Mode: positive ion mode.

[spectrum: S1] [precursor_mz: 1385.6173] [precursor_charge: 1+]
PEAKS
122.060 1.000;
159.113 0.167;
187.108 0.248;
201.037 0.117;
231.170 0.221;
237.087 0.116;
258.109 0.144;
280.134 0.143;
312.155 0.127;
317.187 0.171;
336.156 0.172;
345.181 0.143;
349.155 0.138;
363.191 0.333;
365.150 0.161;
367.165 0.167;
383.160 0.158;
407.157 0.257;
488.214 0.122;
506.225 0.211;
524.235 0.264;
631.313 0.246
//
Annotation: By mass alone: 159.113 C7H15N2O2+, 122.060 C7H8NO+. Formula: undetermined. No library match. It comes off at 301 s.

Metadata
Organism or sample type: Streptomyces sp.
Mass spectrometer: Q Exactive
Medium: ISP-2 agar
Time: 14 days
Extract: methanol
Material: culture extract
Method: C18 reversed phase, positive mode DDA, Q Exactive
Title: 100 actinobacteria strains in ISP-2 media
